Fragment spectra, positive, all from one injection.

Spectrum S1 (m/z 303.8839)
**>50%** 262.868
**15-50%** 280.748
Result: Likely inorganic or metal-containing ion. It comes off at 0.5 min. CE 35.

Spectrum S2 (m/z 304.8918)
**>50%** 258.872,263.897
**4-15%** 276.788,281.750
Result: Likely inorganic or metal-containing ion. It comes off at 0.8 min. CE 35.

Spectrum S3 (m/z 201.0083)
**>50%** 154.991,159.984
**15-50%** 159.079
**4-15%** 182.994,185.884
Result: Likely inorganic or metal-containing ion. This scan alone may not settle the call. It comes off at 0.8 min. CE 35.

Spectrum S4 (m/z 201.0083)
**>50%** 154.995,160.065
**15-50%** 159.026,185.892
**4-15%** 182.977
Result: Likely inorganic or metal-containing ion. This scan alone may not settle the call. It comes off at 0.7 min. CE 35.

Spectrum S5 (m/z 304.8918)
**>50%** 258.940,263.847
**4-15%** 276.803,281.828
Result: Likely inorganic or metal-containing ion. It comes off at 0.7 min. CE 35.

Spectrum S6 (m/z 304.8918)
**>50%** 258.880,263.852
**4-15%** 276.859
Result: Likely inorganic or metal-containing ion. It comes off at 0.6 min. CE 35.

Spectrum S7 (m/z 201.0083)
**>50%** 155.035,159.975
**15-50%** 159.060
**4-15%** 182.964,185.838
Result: Likely inorganic or metal-containing ion. This scan alone may not settle the call. It comes off at 0.7 min. CE 35.

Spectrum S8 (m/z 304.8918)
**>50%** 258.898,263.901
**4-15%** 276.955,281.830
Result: Likely inorganic or metal-containing ion. It comes off at 0.6 min. CE 35.

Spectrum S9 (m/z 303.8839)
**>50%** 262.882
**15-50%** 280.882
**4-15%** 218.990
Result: Likely inorganic or metal-containing ion. It comes off at 0.6 min. CE 35.

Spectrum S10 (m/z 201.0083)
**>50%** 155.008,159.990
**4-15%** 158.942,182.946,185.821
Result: Likely inorganic or metal-containing ion. This scan alone may not settle the call. It comes off at 0.6 min. CE 35.

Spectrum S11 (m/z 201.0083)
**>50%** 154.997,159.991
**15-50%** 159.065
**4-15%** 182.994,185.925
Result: Likely inorganic or metal-containing ion. This scan alone may not settle the call. It comes off at 0.6 min. CE 35.

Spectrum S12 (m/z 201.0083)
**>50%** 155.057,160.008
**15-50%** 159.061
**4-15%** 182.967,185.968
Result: Likely inorganic or metal-containing ion. This scan alone may not settle the call. It comes off at 0.6 min. CE 35.

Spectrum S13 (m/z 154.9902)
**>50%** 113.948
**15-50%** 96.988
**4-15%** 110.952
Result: Likely inorganic or metal-containing ion. This scan alone may not settle the call. It comes off at 0.7 min. CE 35.

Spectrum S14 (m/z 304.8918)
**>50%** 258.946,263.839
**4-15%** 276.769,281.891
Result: Likely inorganic or metal-containing ion. It comes off at 0.7 min. CE 35.

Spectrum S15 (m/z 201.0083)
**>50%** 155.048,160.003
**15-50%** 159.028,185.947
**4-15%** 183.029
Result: Likely inorganic or metal-containing ion. This scan alone may not settle the call. It comes off at 0.5 min. CE 35.

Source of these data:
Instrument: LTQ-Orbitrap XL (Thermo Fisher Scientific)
Sample metadata: blank injection
Study: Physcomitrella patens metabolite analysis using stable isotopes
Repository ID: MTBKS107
